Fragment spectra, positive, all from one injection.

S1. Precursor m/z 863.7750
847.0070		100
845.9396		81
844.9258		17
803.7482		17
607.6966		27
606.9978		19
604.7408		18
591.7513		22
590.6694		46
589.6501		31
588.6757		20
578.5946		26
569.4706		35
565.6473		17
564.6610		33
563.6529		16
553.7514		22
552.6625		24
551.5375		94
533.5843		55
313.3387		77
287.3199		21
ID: Tentative composition C53H103N2O6+. Another ion of the same compound would help confirm this. Observed at 70.5 min.

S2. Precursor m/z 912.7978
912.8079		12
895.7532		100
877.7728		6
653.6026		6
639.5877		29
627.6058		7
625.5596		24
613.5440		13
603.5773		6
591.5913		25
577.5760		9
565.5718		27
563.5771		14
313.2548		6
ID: Tentative composition C58H106NO6+. Observed at 70.7 min.

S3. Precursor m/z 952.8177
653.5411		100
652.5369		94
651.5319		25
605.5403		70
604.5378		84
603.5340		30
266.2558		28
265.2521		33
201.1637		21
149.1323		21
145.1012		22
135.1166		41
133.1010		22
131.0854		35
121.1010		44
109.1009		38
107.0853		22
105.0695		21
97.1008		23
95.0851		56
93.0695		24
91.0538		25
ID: Ion formula C61H108NO6+; adduct and structure open. Class: Glycerolipids. What was isolated is the M+2 isotope of that ion. Estimated probability 0.93. Observed at 70.6 min.

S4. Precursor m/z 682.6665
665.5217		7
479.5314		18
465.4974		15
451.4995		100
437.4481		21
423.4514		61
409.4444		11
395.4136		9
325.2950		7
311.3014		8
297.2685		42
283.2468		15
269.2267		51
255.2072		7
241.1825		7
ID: Tentative composition C43H88NO4+. This scan alone may not settle the call. Observed at 70.7 min.

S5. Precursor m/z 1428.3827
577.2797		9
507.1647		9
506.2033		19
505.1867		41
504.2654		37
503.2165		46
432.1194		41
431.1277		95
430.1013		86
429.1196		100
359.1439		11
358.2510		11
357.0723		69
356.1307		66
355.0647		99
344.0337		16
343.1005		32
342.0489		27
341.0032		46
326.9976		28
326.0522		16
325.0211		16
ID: Likely siloxane background ion. This scan alone may not settle the call. Estimated probability 0.93. Observed at 70.8 min.

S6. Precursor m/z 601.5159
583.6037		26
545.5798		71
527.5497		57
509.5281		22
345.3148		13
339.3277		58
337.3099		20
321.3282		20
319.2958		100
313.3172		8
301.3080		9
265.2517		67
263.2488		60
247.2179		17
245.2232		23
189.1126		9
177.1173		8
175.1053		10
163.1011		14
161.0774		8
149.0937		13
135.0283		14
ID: Tentative composition C39H69O4+. Some main peaks are unassigned, so the spectrum may be mixed. Observed at 70.7 min.

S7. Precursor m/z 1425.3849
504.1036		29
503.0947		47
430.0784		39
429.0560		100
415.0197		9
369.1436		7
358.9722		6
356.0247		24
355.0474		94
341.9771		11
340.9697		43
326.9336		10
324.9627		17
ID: Likely siloxane background ion. This scan alone may not settle the call. Estimated probability 0.93. Observed at 70.8 min.

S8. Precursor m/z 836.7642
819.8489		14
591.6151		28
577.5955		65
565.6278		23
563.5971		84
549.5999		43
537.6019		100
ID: Tentative composition C52H102NO6+. This scan alone may not settle the call. Observed at 70.7 min.

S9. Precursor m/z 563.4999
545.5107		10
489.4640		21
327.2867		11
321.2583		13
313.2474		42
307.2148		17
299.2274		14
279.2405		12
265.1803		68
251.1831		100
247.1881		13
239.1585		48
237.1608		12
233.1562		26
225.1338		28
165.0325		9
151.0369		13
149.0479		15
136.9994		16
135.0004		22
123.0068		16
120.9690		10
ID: Ion formula C36H67O4+; adduct and structure open. This scan alone may not settle the call. Observed at 70.9 min.

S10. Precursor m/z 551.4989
551.5005		100 = C35H67O4+ (precursor)
266.2554		4
239.2368		22 = C16H31O+
221.2268		4 = C16H29+
211.2053		6 = C14H27O+
151.1481		6 = C11H19+
149.1323		5 = C11H17+
137.1323		15 = C10H17+
136.1201		5
135.1168		12 = C10H15+
124.1200		4
123.1166		27 = C9H15+
122.1044		5
121.1010		12 = C9H13+
111.1166		11 = C8H15+
110.1042		7
109.1009		49 = C8H13+
98.1042		4
97.1008		26 = C7H13+
96.0885		9
95.0852		68 = C7H11+
93.0695		4 = C7H9+
ID: Tentative composition C35H67O4+. This scan alone may not settle the call. Estimated probability 0.65. Observed at 70.5 min.

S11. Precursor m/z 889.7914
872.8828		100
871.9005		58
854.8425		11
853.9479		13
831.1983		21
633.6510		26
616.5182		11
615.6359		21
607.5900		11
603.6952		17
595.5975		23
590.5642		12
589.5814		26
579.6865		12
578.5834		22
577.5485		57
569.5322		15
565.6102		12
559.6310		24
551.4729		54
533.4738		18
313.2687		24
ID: Tentative composition C55H105N2O6+. Another ion of the same compound would help confirm this. Observed at 70.5 min.

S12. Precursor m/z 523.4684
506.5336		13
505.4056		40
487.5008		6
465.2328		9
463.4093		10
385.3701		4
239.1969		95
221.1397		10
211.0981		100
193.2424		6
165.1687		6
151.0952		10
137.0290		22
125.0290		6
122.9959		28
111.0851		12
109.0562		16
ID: Ion formula C33H63O4+; adduct and structure open. This scan alone may not settle the call. Observed at 70.7 min.

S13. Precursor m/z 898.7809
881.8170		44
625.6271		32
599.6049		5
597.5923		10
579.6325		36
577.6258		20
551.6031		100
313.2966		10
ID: Tentative composition C57H104NO6+. This scan alone may not settle the call. Observed at 70.8 min.

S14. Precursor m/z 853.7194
853.7241		100 = C53H98NaO6+ (precursor)
603.5346		14 = C39H71O4+
599.4998		13 = C37H68NaO4+
597.4852		16 = C37H66NaO4+
578.5218		9
577.5182		28
575.5031		28 = C37H67O4+
572.4724		8
571.4689		29 = C35H64NaO4+
550.4907		17
549.4870		63
265.2523		16 = C18H33O+
237.2209		8 = C16H29O+
184.0730		8 = C9H12O4+•
149.1324		8 = C11H17+
135.1167		17 = C10H15+
123.1166		12 = C9H15+
121.1010		18 = C9H13+
111.1166		9 = C8H15+
109.1009		22 = C8H13+
97.1008		13 = C7H13+
95.0852		29 = C7H11+
ID: Tentative composition C53H98NaO6+. Another ion of the same compound would help confirm this. Estimated probability 0.52. Observed at 70.5 min.

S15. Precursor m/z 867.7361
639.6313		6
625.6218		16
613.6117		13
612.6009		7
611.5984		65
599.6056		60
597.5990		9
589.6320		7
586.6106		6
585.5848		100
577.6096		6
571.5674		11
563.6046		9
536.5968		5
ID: Ion formula C54H100NaO6+; adduct and structure open. This scan alone may not settle the call. Observed at 70.9 min.

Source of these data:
Source: Homo sapiens
Acquired on: LTQ Orbitrap Velos
Study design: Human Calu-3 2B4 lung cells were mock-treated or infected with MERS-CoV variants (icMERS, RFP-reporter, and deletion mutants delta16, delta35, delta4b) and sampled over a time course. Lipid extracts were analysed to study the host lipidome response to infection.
Treatment: MERS-CoV delta35 mutant infection
Method: lipidomics, positive mode
Material: Calu-3 2B4 cells
Time: 3 hours
Study: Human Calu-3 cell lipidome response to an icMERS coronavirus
